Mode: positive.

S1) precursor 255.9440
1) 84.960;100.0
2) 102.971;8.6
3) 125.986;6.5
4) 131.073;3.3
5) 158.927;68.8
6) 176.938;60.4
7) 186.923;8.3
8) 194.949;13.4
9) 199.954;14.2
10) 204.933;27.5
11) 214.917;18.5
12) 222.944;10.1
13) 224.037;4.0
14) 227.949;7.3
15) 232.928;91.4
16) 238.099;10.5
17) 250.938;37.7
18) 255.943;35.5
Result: Likely inorganic or metal-containing ion. Confidence 0.80. RT 418 s.

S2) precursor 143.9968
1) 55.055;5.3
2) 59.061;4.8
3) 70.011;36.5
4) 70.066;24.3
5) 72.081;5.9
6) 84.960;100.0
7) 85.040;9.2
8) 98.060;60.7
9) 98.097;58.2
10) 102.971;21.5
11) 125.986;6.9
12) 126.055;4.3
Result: Unknown. RT 402 s.

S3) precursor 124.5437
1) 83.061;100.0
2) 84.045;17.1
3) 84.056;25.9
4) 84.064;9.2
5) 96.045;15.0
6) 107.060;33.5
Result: Unassigned. RT 405 s.

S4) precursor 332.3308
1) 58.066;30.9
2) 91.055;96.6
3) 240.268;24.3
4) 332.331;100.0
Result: Likely Benzyl-dimethyl-tetradecylammonium, CCCCCCCCCCCCCC[N+](C)(C)Cc1ccccc1 or a close isomer (C23H42N, [M]+). Likely class: Benzene and substituted derivatives. Confidence 0.80. RT 418 s.
Candidates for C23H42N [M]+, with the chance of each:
80% Benzyl-dimethyl-tetradecylammonium, CCCCCCCCCCCCCC[N+](C)(C)Cc1ccccc1
20% none of these
Annotated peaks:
58.066: C3H8N+
91.055: C7H7+
240.268: C16H34N+ loss of C7H8
332.331: C23H42N+ (precursor)

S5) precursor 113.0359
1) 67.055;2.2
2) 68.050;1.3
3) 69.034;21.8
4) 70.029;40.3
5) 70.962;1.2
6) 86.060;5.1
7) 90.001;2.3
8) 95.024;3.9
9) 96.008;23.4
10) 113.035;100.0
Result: Tentatively Uracil, O=c1cc[nH]c(=O)[nH]1 (C4H4N2O2, [M+H]+). Confidence 0.52. RT 412 s.
Candidates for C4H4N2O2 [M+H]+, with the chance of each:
52% Uracil, O=c1cc[nH]c(=O)[nH]1
48% none of these
Annotated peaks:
70.029: C3H4NO+ loss of HNCO
95.024: C4H3N2O+ loss of H2O
96.008: C4H2NO2+ loss of NH3
113.035: C4H5N2O2+ (precursor)

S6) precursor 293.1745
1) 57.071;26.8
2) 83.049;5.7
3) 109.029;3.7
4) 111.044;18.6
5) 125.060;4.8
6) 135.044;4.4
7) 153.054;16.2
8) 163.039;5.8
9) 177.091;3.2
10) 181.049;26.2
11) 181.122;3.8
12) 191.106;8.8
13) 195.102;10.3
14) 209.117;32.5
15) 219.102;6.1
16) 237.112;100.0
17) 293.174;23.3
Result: Likely formula C17H24O4 ([M+H]+, ion C17H25O4+). Confidence 0.82. RT 398 s.
Annotated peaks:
57.071: C4H9+
83.049: C5H7O+
111.044: C6H7O2+
125.060: C7H9O2+
135.044: C8H7O2+
153.054: C8H9O3+
163.039: C9H7O3+
181.049: C9H9O4+
191.106: C12H15O2+
195.102: C11H15O3+ loss of C6H10O
209.117: C12H17O3+ loss of C5H8O
219.102: C13H15O3+ loss of C4H10O
237.112: C13H17O4+ loss of C4H8
293.174: C17H25O4+ (precursor)

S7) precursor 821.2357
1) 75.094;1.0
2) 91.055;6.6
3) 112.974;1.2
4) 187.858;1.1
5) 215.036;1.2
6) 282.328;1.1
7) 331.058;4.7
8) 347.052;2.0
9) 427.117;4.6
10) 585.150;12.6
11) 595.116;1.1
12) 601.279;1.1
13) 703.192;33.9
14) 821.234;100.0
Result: Likely formula C50H38O10 ([M+Na]+, ion C50H38NaO10+). Confidence 0.75. RT 420 s.
Candidates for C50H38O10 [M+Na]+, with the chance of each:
39% O=C(Cc1ccccc1)Oc1c(OC(=O)Cc2ccccc2)c(-c2ccc(O)cc2)c(OC(=O)Cc2ccccc2)c(OC(=O)Cc2ccccc2)c1-c1ccc(O)cc1
3% O=C(Cc1ccccc1)Oc1ccc(-c2c(O)c(OC(=O)Cc3ccccc3)c(-c3ccc(O)cc3)c(OC(=O)Cc3ccccc3)c2OC(=O)Cc2ccccc2)cc1 (in silico)
58% none of these
Annotated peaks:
91.055: C7H7+
331.058: C18H12NaO5+
347.052: C18H12NaO6+
821.234: C50H38NaO10+ (precursor)

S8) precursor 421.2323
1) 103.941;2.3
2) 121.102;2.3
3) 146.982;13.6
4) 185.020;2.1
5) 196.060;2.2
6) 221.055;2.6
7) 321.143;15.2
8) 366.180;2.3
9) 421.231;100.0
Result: Likely Tri(butoxyethyl)phosphate, CCCCOCCOP(=O)(OCCOCCCC)OCCOCCCC (C18H39O7P, [M+Na]+). Likely class: Organic phosphoric acids and derivatives. Confidence 0.89. RT 403 s.
Candidates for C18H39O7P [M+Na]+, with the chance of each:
89% Tri(butoxyethyl)phosphate, CCCCOCCOP(=O)(OCCOCCCC)OCCOCCCC
4% tris[2-(2-methylpropoxy)ethyl] phosphate, CC(C)COCCOP(=O)(OCCOCC(C)C)OCCOCC(C)C
7% none of these
Annotated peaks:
121.102: C9H13+
146.982: C2H5NaO4P+
221.055: C6H15NaO5P+
321.143: C12H27NaO6P+
421.231: C18H39NaO7P+ (precursor)

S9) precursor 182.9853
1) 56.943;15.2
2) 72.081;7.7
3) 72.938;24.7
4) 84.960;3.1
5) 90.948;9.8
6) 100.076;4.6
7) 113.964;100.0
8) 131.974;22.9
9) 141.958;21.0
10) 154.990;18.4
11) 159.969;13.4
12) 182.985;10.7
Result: Likely inorganic or metal-containing ion. Confidence 0.80. RT 426 s.

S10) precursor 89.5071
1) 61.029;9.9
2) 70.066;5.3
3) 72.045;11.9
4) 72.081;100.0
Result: Not annotated. RT 424 s.

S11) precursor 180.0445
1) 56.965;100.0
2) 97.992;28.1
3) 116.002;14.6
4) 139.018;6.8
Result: Reads as calcium adduct ion (CaC6H10N3O+). Confidence 0.90. RT 422 s.

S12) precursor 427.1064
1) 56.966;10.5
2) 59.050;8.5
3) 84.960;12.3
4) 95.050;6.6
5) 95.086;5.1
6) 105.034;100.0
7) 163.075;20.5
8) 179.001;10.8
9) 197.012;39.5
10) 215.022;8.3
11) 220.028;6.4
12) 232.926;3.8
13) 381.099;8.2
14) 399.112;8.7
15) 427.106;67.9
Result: Ranked ion formulas (unconfirmed): C19H23O9S+, score 0.81. If C19H23O9S+: fragments: 399.112 C18H23O8S+, 381.099 C18H21O7S+, 215.022 C5H11O7S+, 197.012 C5H9O6S+, 179.001 C5H7O5S+, 163.075 C10H11O2+, 105.034 C7H5O+, 95.086 C7H11+, 95.050 C6H7O+, 59.050 C3H7O+. RT 400 s.

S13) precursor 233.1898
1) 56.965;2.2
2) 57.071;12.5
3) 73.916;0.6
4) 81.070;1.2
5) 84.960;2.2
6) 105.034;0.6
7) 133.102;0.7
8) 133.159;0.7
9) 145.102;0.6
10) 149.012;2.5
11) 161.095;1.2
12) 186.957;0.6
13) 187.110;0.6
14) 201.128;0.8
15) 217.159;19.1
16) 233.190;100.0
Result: Likely formula C16H24O ([M+H]+, ion C16H25O+). Confidence 0.89. RT 423 s.
Candidates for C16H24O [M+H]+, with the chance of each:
8% 1-(3,5-ditert-butylphenyl)ethanone, CC(=O)c1cc(C(C)(C)C)cc(C(C)(C)C)c1
8% 2,6-ditert-butyl-4-ethenylphenol, C=Cc1cc(C(C)(C)C)c(O)c(C(C)(C)C)c1
84% none of these
Annotated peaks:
57.071: C4H9+
81.070: C6H9+
217.159: C15H21O+ loss of CH4
233.190: C16H25O+ (precursor)

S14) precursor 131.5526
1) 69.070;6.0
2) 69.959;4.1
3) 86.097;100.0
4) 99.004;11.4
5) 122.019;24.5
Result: Unassigned. RT 424 s.

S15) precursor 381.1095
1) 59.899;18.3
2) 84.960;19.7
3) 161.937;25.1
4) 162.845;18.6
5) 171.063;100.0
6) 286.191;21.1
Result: Tentative composition C20H22KO5+. This ion alone may not settle the call. RT 401 s.

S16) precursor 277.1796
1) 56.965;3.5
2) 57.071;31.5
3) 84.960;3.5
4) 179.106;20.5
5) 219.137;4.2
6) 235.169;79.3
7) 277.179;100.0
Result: [M+H]+ of C17H24O3; a weak lead is (2,6-ditert-butyl-4-formylphenyl) acetate, CC(=O)Oc1c(C(C)(C)C)cc(C=O)cc1C(C)(C)C or something close to it. Confidence 0.51. RT 398 s.
Candidates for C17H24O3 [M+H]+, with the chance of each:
38% (2,6-ditert-butyl-4-formylphenyl) acetate, CC(=O)Oc1c(C(C)(C)C)cc(C=O)cc1C(C)(C)C
5% (2,4-ditert-butyl-6-formylphenyl) acetate, CC(=O)Oc1c(C=O)cc(C(C)(C)C)cc1C(C)(C)C
3% (3,6-ditert-butyl-2-formylphenyl) acetate, CC(=O)Oc1c(C(C)(C)C)ccc(C(C)(C)C)c1C=O
3% CC(=O)OC=C1C=C(C(C)(C)C)C(=O)C(C(C)(C)C)=C1
51% none of these
Annotated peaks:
57.071: C4H9+
179.106: C11H15O2+ loss of C6H10O
219.137: C14H19O2+ loss of C3H6O
235.169: C15H23O2+ loss of C2H2O
277.179: C17H25O3+ (precursor)

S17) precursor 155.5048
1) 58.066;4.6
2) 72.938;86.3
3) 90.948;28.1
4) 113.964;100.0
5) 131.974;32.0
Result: Likely inorganic or metal-containing ion. Confidence 0.80. RT 407 s.

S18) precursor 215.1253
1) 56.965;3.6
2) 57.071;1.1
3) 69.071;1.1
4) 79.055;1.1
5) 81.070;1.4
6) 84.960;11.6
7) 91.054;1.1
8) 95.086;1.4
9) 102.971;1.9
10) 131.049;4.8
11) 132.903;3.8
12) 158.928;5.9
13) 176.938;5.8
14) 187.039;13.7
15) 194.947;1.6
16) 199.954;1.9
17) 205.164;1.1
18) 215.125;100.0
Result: Likely inorganic or metal-containing ion. A better scan would help confirm this. Confidence 0.78. RT 422 s.

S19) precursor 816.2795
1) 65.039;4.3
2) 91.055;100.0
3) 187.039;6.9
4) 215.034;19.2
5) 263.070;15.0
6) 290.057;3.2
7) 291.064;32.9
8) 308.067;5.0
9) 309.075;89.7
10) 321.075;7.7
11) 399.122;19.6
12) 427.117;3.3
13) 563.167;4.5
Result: Tentative composition C50H42NO10+. Confidence 0.67. RT 421 s.
Candidates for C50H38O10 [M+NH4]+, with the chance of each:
45% O=C(Cc1ccccc1)Oc1c(OC(=O)Cc2ccccc2)c(-c2ccc(O)cc2)c(OC(=O)Cc2ccccc2)c(OC(=O)Cc2ccccc2)c1-c1ccc(O)cc1
55% none of these
Annotated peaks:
65.039: C5H5+
91.055: C7H7+
187.039: C11H7O3+
215.034: C12H7O4+
263.070: C17H11O3+
291.064: C18H11O4+
309.075: C18H13O5+
399.122: C25H19O5+
563.167: C41H23O3+

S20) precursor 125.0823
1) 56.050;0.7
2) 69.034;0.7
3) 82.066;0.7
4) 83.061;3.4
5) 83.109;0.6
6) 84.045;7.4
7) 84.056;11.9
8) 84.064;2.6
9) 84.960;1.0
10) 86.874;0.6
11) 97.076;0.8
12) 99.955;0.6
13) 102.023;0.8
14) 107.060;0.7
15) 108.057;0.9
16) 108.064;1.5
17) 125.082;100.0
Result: Fragments with one fitting formula: 97.076 C5H9N2+, 84.045 C4H6NO+, 83.061 C4H7N2+, 82.066 C5H8N+, 69.034 C4H5O+, 56.050 C3H6N+. Commonly read as 84.045 (glutamate or glutamine fragment), though other structures fit. RT 424 s.

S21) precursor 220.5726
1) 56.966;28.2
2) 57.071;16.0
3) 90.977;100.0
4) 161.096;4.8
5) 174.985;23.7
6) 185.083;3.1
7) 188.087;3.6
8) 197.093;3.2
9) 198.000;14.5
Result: Likely inorganic or metal-containing ion. Confidence 0.80. RT 399 s.

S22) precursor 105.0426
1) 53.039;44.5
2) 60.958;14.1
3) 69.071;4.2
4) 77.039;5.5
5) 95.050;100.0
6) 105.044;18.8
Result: Fragments with one fitting formula: 53.039 C4H5+. RT 401 s.

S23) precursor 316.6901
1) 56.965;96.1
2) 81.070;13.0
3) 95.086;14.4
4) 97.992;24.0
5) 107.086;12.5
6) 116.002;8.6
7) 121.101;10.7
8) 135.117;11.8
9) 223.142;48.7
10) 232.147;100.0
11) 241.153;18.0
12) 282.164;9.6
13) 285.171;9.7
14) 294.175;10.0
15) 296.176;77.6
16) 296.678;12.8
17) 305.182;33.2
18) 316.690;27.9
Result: Fragments with one fitting formula: 107.086 C8H11+, 95.086 C7H11+, 81.070 C6H9+. RT 402 s.

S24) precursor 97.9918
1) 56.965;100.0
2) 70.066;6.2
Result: Likely inorganic or metal-containing ion. A better scan would help confirm this. Confidence 0.78. RT 414 s.

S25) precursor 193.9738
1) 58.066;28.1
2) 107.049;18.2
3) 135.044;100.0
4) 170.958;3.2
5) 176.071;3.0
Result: No confident match or formula. RT 402 s.

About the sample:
Instrument: Q Exactive Plus
Preparation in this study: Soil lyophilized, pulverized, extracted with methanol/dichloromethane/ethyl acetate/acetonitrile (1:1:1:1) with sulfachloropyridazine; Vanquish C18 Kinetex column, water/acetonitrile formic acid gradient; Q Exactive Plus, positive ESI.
This injection: extract: methanol/dichloromethane/ethyl acetate/acetonitrile 1:1:1:1; material: backyard soil; method: C18 reverse phase, positive mode, Q Exactive Plus; setting: city: McLoud; state: OK
Data set: Universtiy of Oklahoma USA soils 2019
